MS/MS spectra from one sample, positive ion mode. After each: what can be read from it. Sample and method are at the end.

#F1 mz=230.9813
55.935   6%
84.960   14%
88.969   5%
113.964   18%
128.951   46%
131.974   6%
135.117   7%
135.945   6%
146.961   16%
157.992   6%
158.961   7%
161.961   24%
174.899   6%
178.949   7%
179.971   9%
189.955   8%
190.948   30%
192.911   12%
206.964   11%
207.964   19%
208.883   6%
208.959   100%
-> Reads as inorganic or metal-containing ion. (p = 0.80). Elutes at 0.5 min.

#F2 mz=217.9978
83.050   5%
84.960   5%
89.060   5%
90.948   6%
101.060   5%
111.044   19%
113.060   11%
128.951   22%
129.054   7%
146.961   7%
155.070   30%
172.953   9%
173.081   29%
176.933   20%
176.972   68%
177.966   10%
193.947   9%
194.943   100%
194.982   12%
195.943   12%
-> Reads as inorganic or metal-containing ion. (p = 0.80). Elutes at 0.5 min.

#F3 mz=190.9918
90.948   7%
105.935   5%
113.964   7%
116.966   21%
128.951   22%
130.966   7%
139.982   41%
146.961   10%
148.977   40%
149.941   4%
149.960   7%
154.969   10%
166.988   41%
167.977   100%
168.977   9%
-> Reads as inorganic or metal-containing ion. (p = 0.80). Elutes at 0.5 min.

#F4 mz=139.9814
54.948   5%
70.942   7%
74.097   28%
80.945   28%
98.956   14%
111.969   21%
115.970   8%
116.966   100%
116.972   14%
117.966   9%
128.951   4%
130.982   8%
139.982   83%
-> Reads as inorganic or metal-containing ion. (p = 0.80). Elutes at 0.5 min.

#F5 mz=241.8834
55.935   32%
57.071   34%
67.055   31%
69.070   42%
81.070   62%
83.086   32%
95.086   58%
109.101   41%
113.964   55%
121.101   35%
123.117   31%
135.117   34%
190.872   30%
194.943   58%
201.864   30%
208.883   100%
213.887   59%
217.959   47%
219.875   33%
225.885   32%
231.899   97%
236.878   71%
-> Reads as inorganic or metal-containing ion. (p = 0.65). Elutes at 0.5 min.

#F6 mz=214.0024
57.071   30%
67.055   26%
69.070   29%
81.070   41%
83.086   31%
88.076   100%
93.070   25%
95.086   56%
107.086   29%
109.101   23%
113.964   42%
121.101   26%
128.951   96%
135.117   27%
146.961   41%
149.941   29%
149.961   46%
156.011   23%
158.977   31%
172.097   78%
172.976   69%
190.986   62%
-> Reads as iron adduct ion (FeC6H10N2O3+). This scan alone may not settle the call. (p = 0.80). Elutes at 0.5 min.

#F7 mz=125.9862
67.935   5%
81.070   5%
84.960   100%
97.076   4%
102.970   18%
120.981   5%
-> Reads as calcium adduct ion (CaC3H4NO2+). (p = 0.65). Elutes at 0.6 min.

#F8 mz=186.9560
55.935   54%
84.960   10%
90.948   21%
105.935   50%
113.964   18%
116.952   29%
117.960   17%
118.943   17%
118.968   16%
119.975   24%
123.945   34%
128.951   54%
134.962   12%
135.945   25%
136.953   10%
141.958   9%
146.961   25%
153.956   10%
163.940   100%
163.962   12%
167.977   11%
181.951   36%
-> Reads as inorganic or metal-containing ion. (p = 0.80). Elutes at 0.6 min.

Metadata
Acquired on: Q Exactive
Preparation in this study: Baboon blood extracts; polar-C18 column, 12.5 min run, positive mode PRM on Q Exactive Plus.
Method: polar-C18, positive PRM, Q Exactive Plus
Run type: standard
Project: Massive UTEP BB Pos PRM 04192019
